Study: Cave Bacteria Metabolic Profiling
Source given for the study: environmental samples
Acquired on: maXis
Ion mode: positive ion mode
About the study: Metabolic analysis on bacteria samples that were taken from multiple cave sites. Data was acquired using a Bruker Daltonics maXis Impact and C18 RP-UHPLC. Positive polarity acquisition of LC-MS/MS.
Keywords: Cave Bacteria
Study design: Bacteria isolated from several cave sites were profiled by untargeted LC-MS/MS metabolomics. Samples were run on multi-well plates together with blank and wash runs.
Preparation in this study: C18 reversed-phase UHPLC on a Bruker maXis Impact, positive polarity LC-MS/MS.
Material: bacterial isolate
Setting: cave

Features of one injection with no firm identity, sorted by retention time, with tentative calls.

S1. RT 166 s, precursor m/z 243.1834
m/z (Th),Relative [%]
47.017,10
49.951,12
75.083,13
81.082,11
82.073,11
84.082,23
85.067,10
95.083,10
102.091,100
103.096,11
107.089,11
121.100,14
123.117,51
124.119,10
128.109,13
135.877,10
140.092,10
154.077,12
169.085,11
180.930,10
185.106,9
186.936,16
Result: Small ions: 84.082 C5H10N+.

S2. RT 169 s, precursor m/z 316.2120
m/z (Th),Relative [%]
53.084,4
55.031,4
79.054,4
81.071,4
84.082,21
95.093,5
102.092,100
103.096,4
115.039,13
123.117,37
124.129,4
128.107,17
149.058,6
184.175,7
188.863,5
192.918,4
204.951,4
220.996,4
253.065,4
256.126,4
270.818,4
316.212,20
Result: Ion formula probably C16H30NO5+.
Peaks:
- 81.071 C6H9+
- 84.082 C5H10N+
- 102.092 C5H12NO+
- 115.039 C5H7O3+
- 123.117 C9H15+
- 128.107 C7H14NO+
- 316.212 precursor
Chance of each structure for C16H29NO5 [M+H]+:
- COC(=O)CCC(=O)OCCN1C(C)(C)CC(O)CC1(C)C (0.38)
- something else (0.62)

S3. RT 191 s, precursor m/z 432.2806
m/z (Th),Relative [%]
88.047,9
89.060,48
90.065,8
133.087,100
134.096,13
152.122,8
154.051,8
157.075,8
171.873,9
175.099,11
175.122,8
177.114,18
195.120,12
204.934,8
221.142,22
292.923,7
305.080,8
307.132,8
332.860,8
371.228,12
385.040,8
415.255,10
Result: Ion formula probably C18H42NO10+.
Peaks:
- 89.060 C4H9O2+
- 133.087 C6H13O3+
- 134.096 C9H12N+
- 154.051 C7H8NO3+
- 371.228 C16H35O9+
- 415.255 C18H39O10+

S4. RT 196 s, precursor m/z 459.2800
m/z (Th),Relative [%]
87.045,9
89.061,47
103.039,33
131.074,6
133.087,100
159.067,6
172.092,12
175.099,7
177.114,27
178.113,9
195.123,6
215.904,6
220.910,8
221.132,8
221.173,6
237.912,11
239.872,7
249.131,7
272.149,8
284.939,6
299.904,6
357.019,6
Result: [M+H]+ of C20H42O11, probably decaethylene glycol, OCCOCCOCCOCCOCCOCCOCCOCCOCCOCCO.
Peaks:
- 87.045 C4H7O2+
- 89.061 C4H9O2+
- 103.039 C4H7O3+
- 133.087 C6H13O3+
- 159.067 C7H11O4+
- 175.099 C8H15O4+
- 177.114 C8H17O4+
- 195.123 C8H19O5+
- 221.132 C17H17+
- 221.173 C11H25O4+
- 249.131 C11H21O6+
Chance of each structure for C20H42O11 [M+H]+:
- decaethylene glycol, OCCOCCOCCOCCOCCOCCOCCOCCOCCOCCO (0.83)
- something else (0.17)

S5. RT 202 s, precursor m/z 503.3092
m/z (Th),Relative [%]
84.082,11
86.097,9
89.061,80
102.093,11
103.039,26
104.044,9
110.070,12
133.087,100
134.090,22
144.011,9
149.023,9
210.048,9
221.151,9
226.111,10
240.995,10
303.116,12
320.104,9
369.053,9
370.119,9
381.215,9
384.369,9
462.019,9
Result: Small ions: 89.061 C4H9O2+, 86.097 C5H12N+, 84.082 C5H10N+.

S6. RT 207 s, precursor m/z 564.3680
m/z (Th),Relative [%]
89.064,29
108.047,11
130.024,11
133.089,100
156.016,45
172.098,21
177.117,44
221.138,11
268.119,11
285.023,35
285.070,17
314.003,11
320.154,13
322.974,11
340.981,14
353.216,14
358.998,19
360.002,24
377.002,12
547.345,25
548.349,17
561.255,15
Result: Neutral losses: NH3 to 547.345.

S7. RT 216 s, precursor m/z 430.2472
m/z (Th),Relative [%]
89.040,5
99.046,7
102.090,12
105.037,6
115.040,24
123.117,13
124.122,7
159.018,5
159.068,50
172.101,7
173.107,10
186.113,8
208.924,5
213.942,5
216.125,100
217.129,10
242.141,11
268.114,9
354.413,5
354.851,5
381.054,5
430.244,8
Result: [M+H]+ of C21H35NO8, probably COC(=O)CCC(=O)OCCN1C(C)(C)CC(OC(=O)CCC(=O)OC)CC1(C)C.
Peaks:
- 89.040 C7H5+
- 99.046 C5H7O2+
- 102.090 C5H12NO+
- 115.040 C5H7O3+
- 123.117 C9H15+
- 186.113 C9H16NO3+
- 216.125 C10H18NO4+
- 242.141 C12H20NO4+
- 430.244 precursor
Chance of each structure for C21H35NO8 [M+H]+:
- COC(=O)CCC(=O)OCCN1C(C)(C)CC(OC(=O)CCC(=O)OC)CC1(C)C (0.72)
- something else (0.28)

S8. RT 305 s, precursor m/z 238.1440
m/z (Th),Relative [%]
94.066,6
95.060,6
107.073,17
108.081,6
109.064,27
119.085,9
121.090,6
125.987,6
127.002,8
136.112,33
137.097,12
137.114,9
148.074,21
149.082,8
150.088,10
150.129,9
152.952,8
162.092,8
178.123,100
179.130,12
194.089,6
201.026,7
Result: Ion formula probably C13H20NO3+.
Peaks:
- 94.066 C6H8N+
- 108.081 C7H10N+
- 109.064 C7H9O+
- 119.085 C9H11+
- 136.112 C9H14N+
- 137.097 C9H13O+
- 148.074 C9H10NO+
- 150.129 C10H16N+
- 162.092 C10H12NO+
- 178.123 C11H16NO+

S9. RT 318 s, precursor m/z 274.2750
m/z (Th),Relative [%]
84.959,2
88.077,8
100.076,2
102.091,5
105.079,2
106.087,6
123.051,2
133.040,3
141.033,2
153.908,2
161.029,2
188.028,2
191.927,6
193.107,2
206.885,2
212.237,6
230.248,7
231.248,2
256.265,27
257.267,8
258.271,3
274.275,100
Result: Ion formula probably C16H36NO2+.
Peaks:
- 88.077 C4H10NO+
- 100.076 C5H10NO+
- 102.091 C5H12NO+
- 106.087 C4H12NO2+
- 212.237 C14H30N+
- 230.248 C14H32NO+
- 256.265 C16H34NO+
- 274.275 precursor
Chance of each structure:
- Palmitic acid, CCCCCCCCCCCCCCCC(=O)O as [M+NH4]+ (0.24)
- Lauryldiethanolamine, CCCCCCCCCCCCN(CCO)CCO as [M+H]+ (0.12)
- something else (0.64)

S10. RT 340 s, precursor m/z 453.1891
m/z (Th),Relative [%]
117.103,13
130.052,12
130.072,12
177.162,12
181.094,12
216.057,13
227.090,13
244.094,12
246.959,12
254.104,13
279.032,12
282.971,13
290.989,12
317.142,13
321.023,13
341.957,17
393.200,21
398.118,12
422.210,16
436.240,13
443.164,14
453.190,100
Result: Ion formula probably C24H30NaO7+. Another ion of the same compound would help confirm this. Much of the strong signal is not assigned to this ion.

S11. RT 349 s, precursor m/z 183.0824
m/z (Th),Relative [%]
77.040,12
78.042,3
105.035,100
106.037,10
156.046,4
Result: [M+H]+ of C13H10O, probably Benzophenone, O=C(c1ccccc1)c1ccccc1. A better scan would help confirm this.
Peaks:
- 77.040 C6H5+ phenyl
- 105.035 C7H5O+ benzoyl
Chance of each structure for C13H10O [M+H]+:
- Benzophenone, O=C(c1ccccc1)c1ccccc1 (0.78)
- something else (0.22)

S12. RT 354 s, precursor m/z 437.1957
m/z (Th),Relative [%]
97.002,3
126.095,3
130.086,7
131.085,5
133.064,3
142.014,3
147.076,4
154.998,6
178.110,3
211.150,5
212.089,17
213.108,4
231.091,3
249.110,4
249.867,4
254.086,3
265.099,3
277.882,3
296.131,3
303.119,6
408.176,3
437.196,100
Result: Ion formula probably C24H30NaO6+. Another ion of the same compound would help confirm this.

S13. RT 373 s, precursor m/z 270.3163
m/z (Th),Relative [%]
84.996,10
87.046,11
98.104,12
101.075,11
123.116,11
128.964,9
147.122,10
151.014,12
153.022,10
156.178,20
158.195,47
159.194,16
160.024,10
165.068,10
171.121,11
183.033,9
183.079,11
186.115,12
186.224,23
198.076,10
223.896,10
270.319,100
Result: Ion formula probably C18H40N+. A better scan would help confirm this. Much of the strong signal is not assigned to this ion.

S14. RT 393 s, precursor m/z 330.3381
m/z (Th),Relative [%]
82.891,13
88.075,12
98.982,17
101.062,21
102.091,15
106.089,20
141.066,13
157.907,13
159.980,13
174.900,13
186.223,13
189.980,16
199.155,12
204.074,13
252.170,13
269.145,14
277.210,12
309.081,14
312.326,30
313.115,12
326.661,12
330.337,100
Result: Ion formula probably C20H44NO2+. Much of the strong signal is not assigned to this ion.

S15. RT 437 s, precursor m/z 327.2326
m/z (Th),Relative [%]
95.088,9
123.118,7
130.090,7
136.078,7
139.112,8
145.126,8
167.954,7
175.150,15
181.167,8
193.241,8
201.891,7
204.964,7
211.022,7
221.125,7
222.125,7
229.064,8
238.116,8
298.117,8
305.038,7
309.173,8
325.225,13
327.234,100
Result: Ion formula probably C22H31O2+. A better scan would help confirm this.

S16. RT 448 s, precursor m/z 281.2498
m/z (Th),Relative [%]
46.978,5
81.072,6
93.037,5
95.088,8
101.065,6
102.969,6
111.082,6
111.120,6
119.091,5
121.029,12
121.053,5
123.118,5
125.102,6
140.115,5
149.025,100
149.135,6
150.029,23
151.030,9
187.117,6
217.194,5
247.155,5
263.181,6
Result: Ion formula probably C18H33O2+. A better scan would help confirm this. Much of the strong signal is not assigned to this ion.

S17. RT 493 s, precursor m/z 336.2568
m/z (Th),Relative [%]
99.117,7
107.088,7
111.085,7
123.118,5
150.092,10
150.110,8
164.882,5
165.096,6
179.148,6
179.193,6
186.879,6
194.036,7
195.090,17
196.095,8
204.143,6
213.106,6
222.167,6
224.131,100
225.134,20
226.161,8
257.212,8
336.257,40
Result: Ion formula probably C20H34NO3+. A better scan would help confirm this. Much of the strong signal is not assigned to this ion.

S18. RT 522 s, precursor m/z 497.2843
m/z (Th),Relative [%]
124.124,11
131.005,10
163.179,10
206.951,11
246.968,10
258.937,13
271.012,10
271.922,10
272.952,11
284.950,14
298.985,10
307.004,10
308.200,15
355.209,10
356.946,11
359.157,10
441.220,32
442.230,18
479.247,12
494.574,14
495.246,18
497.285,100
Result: Ion formula probably C28H43NaO4P+. Another ion of the same compound would help confirm this.

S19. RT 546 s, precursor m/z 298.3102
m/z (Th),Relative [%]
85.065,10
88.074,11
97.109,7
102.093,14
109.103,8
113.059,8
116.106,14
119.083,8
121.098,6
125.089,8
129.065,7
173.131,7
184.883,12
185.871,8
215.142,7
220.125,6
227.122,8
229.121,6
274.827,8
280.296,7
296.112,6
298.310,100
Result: Ion formula probably C19H40NO+.

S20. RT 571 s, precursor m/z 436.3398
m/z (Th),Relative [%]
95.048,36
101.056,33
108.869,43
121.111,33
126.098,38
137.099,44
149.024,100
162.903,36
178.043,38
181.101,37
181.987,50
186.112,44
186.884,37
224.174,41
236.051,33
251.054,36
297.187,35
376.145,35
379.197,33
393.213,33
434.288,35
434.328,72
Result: Ion formula probably C26H46NO4+. A better scan would help confirm this. Much of the strong signal is not assigned to this ion.

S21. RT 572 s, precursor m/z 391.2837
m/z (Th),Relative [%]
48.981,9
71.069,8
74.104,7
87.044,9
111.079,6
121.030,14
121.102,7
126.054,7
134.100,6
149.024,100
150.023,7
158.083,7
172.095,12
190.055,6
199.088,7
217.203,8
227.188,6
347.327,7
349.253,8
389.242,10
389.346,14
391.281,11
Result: Likely formula C24H38O4 ([M+H]+, ion C24H39O4+).
Peaks:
- 87.044 C4H7O2+
- 111.079 C7H11O+
- 121.030 C7H5O2+
- 121.102 C9H13+
- 149.024 C8H5O3+
- 391.281 precursor
Chance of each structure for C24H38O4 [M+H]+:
- 2-O-(3-methylbutyl) 1-O-undecyl benzene-1,2-dicarboxylate, CCCCCCCCCCCOC(=O)c1ccccc1C(=O)OCCC(C)C (0.08)
- 2-hexadecoxycarbonylbenzoic acid, CCCCCCCCCCCCCCCCOC(=O)c1ccccc1C(=O)O (0.06)
- Dioctyl Phthalate, CCCCCCCCOC(=O)c1ccccc1C(=O)OCCCCCCCC (0.05)
- something else (0.81)

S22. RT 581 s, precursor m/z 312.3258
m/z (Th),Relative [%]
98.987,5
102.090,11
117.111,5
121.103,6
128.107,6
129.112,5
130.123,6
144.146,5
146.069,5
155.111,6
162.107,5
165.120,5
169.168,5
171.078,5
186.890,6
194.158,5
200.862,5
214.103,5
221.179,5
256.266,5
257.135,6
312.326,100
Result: Ion formula probably C20H42NO+. A better scan would help confirm this.
